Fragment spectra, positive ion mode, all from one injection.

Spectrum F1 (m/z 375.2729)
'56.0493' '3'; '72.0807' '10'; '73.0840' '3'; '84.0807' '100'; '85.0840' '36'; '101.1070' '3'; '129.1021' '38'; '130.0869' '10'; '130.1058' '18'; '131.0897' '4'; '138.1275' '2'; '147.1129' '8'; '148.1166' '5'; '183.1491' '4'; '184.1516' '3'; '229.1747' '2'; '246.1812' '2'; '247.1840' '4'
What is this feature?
Small ions: 147.1129 C6H15N2O2+, 129.1021 C6H13N2O+, 84.0807 C5H10N+, 72.0807 C4H10N+. Possible markers: 84.0807 (lysine or pipecolate immonium). The spectrum may be mixed. Observed at 16.0 min. Collision energy 50.

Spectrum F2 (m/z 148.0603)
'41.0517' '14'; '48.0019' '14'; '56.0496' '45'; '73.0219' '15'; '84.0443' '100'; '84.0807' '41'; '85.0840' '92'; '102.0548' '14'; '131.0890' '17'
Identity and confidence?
Ion formula C5H10NO4+; adduct and structure open. May be an in-source fragment. The spectrum may be mixed. Observed at 16.0 min. Collision energy 50.

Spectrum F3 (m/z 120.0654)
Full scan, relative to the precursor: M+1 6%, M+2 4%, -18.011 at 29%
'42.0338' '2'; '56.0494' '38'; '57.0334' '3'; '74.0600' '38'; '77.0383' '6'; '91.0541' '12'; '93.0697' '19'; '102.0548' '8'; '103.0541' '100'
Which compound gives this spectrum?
Ion formula C4H10NO3+; adduct and structure open. Observed at 16.1 min. Collision energy 50.

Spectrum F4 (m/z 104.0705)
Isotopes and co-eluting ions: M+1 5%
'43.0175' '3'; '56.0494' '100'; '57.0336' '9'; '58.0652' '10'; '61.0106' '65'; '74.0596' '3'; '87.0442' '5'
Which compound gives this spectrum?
C4H10NO2+; most likely C4H9NO2 as [M+H]+. No structure assigned. Observed at 16.1 min. Collision energy 50.
Peak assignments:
- m/z 87.0442 C4H7O2+
- m/z 58.0652 C3H8N+
- m/z 57.0336 C3H5O+
- m/z 56.0494 C3H6N+
Chance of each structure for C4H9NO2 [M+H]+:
- (3-aminooxetan-3-yl)methanol, NC1(CO)COC1: 0.11
- something else: 0.89

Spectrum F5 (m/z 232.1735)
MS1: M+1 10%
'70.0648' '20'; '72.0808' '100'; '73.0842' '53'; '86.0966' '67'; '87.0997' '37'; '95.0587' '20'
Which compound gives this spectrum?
[M+H]+ of C11H22N2O3; a weak lead is ValylIsoleucine, CCC(C)C(NC(=O)C(N)C(C)C)C(=O)O or something close to it. Class: Carboxylic acids and derivatives. What was isolated is the M+1 isotope of that ion. Observed at 16.1 min. Collision energy 50.

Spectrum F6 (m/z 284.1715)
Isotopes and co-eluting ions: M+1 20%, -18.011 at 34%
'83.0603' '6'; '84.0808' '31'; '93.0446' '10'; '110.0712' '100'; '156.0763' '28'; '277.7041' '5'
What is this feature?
[M+H]+ of C12H21N5O3; a weak lead is Histidinyl-Lysine, NCCCCC(NC(=O)C(N)Cc1c[nH]cn1)C(=O)O or something close to it. Class: Carboxylic acids and derivatives. Observed at 16.1 min. Collision energy 50.
Peak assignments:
- m/z 156.0763 C6H10N3O2+
- m/z 110.0712 C5H8N3+
- m/z 93.0446 C5H5N2+
- m/z 84.0808 C5H10N+
- m/z 83.0603 C4H7N2+
Chance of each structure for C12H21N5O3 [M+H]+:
- Histidinyl-Lysine, NCCCCC(NC(=O)C(N)Cc1c[nH]cn1)C(=O)O: 0.33
- lysylhistidine, NCCCCC(N)C(=O)NC(Cc1cnc[nH]1)C(=O)O: 0.14
- something else: 0.53

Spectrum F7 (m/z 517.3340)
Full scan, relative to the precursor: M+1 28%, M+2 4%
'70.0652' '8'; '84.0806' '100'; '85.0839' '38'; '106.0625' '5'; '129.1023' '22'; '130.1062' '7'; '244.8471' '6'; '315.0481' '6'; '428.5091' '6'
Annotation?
C23H45N6O7+; most likely C23H44N6O7 as [M+H]+. No structure assigned. Class: Polypeptides. A better scan would help confirm this. Observed at 16.1 min. Collision energy 50.
Peak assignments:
- m/z 129.1023 C6H13N2O+
- m/z 84.0806 C5H10N+
- m/z 70.0652 C4H8N+

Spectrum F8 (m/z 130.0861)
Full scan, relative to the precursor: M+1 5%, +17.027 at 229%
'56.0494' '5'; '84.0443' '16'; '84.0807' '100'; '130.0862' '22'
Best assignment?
Tentatively Pipecolic acid, O=C(O)C1CCCCN1 (C6H11NO2, [M+H]+). Observed at 16.1 min. Collision energy 50.
Peak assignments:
- m/z 130.0862 C6H12NO2+ precursor
- m/z 84.0807 C5H10N+
- m/z 84.0443 C4H6NO+
- m/z 56.0494 C3H6N+
Chance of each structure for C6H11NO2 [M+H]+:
- Pipecolic acid, O=C(O)C1CCCCN1: 0.70
- something else: 0.30

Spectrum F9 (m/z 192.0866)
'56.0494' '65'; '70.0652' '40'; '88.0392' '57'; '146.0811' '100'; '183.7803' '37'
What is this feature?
C7H14NO5+; most likely C7H13NO5 as [M+H]+. No structure assigned. Class: Carboxylic acids and derivatives. Observed at 16.0 min. Collision energy 50.
Peak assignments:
- m/z 146.0811 C6H12NO3+
- m/z 88.0392 C3H6NO2+
- m/z 70.0652 C4H8N+
- m/z 56.0494 C3H6N+
Chance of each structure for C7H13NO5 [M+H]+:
- 2-[carboxymethyl(2-hydroxypropyl)amino]acetic acid, CC(O)CN(CC(=O)O)CC(=O)O: 0.28
- 3-[carboxymethyl(2-hydroxyethyl)amino]propanoic acid, O=C(O)CCN(CCO)CC(=O)O: 0.08
- 2-[carboxymethyl(3-hydroxypropyl)amino]acetic acid, O=C(O)CN(CCCO)CC(=O)O: 0.05
- something else: 0.59

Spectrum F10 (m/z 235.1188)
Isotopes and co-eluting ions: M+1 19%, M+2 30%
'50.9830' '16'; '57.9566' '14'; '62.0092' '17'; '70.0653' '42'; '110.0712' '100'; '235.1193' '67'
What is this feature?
Likely Cyclo(his-pro), O=C1C(Cc2cnc[nH]2)N=C(O)C2CCCN12 (C11H14N4O2, [M+H]+). Class: Carboxylic acids and derivatives. Observed at 16.1 min. Collision energy 50.
Peak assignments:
- m/z 235.1193 C11H15N4O2+ precursor
- m/z 110.0712 C5H8N3+ histidine immonium
- m/z 70.0653 C4H8N+ pyrrolinium (proline/pyrrolidine immonium)
Chance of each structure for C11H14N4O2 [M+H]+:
- Cyclo(his-pro), O=C1C(Cc2cnc[nH]2)N=C(O)C2CCCN12: 0.90
- something else: 0.10

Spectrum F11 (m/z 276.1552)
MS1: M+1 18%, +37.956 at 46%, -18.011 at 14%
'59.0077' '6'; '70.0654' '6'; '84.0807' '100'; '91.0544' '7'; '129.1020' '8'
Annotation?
[M+H]+ of C11H21N3O5; a weak lead is lysylglutamic acid, NCCCCC(N)C(=O)NC(CCC(=O)O)C(=O)O or something close to it. Class: Carboxylic acids and derivatives. Observed at 16.1 min. Collision energy 50.
Peak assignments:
- m/z 129.1020 C6H13N2O+
- m/z 91.0544 C7H7+
- m/z 84.0807 C5H10N+
- m/z 70.0654 C4H8N+
Chance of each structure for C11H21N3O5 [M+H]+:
- lysylglutamic acid, NCCCCC(N)C(=O)NC(CCC(=O)O)C(=O)O: 0.52
- gamma-Glutamyllysine, NCCCCC(NC(=O)CCC(N)C(=O)O)C(=O)O: 0.03
- something else: 0.45

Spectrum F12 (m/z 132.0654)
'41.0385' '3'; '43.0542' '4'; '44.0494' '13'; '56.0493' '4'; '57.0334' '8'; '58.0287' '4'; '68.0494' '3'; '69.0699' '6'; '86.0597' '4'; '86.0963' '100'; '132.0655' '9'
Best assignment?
Ion formula C5H10NO3+; adduct and structure open. Some main peaks are unassigned, so the spectrum may be mixed. The spectrum may be mixed. Observed at 16.1 min. Collision energy 50.

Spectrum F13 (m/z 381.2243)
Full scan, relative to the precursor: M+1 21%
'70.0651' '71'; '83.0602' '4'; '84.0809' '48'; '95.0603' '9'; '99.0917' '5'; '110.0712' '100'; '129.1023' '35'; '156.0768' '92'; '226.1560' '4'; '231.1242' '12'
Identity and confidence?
[M+H]+ of C17H28N6O4; a weak lead is NCCCCC(NC(=O)C1CCCN1)C(=O)NC(Cc1cnc[nH]1)C(=O)O or something close to it. Class: Polypeptides. Observed at 16.1 min. Collision energy 50.
Peak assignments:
- m/z 231.1242 C12H15N4O+
- m/z 156.0768 C6H10N3O2+
- m/z 129.1023 C6H13N2O+
- m/z 110.0712 C5H8N3+
- m/z 99.0917 C5H11N2+
- m/z 95.0603 C5H7N2+
- m/z 84.0809 C5H10N+
- m/z 70.0651 C4H8N+
Chance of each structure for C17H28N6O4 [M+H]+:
- NCCCCC(NC(=O)C1CCCN1)C(=O)NC(Cc1cnc[nH]1)C(=O)O: 0.67
- something else: 0.33

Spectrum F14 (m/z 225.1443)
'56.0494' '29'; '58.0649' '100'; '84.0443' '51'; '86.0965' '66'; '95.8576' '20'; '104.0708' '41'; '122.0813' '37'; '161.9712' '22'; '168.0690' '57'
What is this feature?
Small ions: 122.0813 C4H12NO3+, 104.0708 C4H10NO2+, 86.0965 C5H12N+, 58.0649 C3H8N+. Possible markers: 86.0965 (leucine or isoleucine immonium). The spectrum may be mixed. Observed at 16.1 min. Collision energy 50.

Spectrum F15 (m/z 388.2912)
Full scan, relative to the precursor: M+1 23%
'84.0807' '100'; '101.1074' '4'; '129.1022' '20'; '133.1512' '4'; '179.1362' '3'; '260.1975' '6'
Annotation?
C18H38N5O4+; most likely C18H37N5O4 as [M+H]+. No structure assigned. Observed at 16.0 min. Collision energy 50.
Peak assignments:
- m/z 260.1975 C12H26N3O3+
- m/z 129.1022 C6H13N2O+
- m/z 84.0807 C5H10N+
Chance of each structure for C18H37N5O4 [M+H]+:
- lysylleucyllysine, CC(C)CC(NC(=O)C(N)CCCCN)C(=O)NC(CCCCN)C(=O)O: 0.13
- leucyllysyllysine, CC(C)CC(N)C(=O)NC(CCCCN)C(=O)NC(CCCCN)C(=O)O: 0.04
- lysylisoleucyllysine, CCC(C)C(NC(=O)C(N)CCCCN)C(=O)NC(CCCCN)C(=O)O: 0.04
- something else: 0.79

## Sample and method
Mass spectrometer: Thermo Orbitrap Exploris 240
Run type: pooled QC
Sample metadata: material: Bacterial cells
Title: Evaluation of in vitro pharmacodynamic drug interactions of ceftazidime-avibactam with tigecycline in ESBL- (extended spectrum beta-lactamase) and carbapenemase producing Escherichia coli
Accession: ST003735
